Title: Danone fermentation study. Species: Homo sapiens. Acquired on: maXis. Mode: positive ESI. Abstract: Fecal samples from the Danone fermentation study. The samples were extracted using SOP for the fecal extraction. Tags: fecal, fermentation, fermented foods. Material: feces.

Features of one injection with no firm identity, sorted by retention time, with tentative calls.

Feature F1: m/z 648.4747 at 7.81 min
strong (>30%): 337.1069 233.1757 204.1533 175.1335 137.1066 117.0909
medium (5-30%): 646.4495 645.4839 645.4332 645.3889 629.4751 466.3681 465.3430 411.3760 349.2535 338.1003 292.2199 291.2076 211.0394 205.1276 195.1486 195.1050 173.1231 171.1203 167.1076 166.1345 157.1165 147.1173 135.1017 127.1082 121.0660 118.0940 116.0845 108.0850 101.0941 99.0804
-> Small ions: 137.1066 C8H13N2+, 135.1017 C6H15O3+, 117.0909 C6H13O2+, 99.0804 C6H11O+. Formula: undetermined. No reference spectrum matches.

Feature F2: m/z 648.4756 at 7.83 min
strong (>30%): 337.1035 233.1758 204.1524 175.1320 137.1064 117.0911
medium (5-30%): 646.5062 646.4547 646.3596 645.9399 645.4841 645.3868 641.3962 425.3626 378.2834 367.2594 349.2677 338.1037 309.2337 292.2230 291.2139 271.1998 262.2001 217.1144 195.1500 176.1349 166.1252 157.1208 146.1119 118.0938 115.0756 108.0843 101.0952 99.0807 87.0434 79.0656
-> Small ions: 117.0911 C6H13O2+, 115.0756 C6H11O2+, 99.0807 C6H11O+, 87.0434 C4H7O2+. Formula: undetermined. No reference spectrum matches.

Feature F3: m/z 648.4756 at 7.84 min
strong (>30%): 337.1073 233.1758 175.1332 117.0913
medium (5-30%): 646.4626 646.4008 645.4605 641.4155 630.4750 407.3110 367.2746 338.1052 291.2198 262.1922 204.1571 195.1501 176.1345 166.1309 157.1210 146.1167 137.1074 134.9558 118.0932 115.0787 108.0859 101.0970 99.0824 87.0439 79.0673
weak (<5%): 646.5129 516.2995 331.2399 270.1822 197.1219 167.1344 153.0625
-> Small ions: 137.1074 C8H13N2+, 117.0913 C6H13O2+, 87.0439 C4H7O2+. Formula: undetermined. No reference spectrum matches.

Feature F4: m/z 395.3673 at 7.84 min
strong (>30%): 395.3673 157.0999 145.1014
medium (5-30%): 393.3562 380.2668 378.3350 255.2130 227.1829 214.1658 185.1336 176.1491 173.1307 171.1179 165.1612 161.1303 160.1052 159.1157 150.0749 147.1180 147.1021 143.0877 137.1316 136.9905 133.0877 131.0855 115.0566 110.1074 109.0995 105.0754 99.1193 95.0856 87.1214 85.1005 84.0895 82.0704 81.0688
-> Best ion formula, uncertain: C29H47+.

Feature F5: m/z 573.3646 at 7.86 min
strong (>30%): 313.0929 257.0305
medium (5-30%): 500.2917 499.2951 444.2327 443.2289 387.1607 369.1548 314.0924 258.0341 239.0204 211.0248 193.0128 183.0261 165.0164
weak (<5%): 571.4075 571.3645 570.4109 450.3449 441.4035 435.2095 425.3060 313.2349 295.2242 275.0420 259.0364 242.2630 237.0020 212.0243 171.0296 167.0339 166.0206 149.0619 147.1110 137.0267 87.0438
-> Formula candidates: C31H49N4O6+ (score 0.10, explains 72%). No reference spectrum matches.

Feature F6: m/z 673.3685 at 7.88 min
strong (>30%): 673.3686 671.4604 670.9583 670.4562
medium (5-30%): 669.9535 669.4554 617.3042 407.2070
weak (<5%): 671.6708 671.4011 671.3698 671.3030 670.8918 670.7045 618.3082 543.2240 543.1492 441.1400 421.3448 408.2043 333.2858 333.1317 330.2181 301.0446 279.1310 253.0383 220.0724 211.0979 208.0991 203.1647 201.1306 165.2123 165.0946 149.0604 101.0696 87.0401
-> Best ion formula, uncertain: C39H54NaO8+. This ion alone may not settle the call. Some main peaks are unassigned, so the spectrum may be mixed.

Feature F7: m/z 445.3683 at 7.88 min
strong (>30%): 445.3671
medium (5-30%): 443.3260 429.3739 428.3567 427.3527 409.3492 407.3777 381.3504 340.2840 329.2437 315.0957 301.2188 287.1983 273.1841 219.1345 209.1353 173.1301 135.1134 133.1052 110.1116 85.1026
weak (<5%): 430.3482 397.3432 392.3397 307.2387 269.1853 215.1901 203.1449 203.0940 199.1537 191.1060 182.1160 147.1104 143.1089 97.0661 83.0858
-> Ion formula C29H49O3+; adduct and structure open. A better scan would help confirm this.

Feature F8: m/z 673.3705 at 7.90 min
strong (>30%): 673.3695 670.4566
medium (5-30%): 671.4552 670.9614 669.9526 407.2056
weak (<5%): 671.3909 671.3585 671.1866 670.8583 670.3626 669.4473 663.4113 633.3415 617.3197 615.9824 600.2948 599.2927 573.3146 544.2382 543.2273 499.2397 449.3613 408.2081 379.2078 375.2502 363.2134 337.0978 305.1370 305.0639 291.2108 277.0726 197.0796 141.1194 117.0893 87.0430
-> Best ion formula, uncertain: C39H54NaO8+. This ion alone may not settle the call.

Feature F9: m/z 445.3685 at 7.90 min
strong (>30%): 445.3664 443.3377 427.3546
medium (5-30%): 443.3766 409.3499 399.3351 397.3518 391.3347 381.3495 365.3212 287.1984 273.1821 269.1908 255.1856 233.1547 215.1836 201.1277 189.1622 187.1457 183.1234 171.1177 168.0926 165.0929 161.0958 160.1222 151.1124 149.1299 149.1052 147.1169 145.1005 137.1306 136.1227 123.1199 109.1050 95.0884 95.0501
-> Best ion formula, uncertain: C29H49O3+.

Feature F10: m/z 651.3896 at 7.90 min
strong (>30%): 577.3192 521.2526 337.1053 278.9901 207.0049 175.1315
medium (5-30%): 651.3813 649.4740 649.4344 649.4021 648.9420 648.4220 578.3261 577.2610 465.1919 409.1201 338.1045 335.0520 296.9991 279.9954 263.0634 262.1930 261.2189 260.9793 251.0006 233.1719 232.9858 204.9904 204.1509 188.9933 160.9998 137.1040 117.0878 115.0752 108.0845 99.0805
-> Best ion formula, uncertain: C39H55O8+. A better scan would help confirm this.

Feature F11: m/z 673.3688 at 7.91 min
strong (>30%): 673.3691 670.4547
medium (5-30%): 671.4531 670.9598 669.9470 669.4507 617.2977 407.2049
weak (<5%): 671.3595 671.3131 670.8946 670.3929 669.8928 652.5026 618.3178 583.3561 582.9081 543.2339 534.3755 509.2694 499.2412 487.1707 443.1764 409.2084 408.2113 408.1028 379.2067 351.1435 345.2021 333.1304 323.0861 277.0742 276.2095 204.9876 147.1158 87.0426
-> Best ion formula, uncertain: C39H54NaO8+. This ion alone may not settle the call.

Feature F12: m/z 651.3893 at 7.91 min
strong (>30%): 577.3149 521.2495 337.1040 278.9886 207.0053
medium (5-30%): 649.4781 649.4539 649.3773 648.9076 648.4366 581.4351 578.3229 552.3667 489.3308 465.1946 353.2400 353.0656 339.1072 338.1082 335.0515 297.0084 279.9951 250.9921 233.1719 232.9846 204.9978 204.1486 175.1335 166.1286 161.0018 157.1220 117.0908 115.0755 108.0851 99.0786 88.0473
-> Best ion formula, uncertain: C39H55O8+. A better scan would help confirm this.

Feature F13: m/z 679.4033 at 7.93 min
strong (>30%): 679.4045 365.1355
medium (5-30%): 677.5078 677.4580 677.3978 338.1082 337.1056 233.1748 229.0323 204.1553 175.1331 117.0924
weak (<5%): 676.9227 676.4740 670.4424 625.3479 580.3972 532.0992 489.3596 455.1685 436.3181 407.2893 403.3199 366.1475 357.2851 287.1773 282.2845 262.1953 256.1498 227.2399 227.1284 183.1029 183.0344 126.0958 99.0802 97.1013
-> Best ion formula, uncertain: C37H59O11+. A better scan would help confirm this.

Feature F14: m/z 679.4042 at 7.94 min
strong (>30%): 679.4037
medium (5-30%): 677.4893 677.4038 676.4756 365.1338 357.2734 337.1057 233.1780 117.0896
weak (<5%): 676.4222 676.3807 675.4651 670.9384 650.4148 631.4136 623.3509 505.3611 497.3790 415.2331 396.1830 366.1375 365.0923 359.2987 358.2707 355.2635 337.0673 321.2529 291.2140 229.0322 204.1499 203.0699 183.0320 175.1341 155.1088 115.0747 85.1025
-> Best ion formula, uncertain: C37H59O11+. A better scan would help confirm this.

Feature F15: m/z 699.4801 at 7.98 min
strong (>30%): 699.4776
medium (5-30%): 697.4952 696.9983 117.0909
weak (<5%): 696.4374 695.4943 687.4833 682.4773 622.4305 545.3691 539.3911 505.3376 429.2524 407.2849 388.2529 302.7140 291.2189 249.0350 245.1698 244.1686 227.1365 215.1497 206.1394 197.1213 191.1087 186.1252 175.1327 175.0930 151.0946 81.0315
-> Best ion formula, uncertain: C40H68NaO8+. This ion alone may not settle the call.
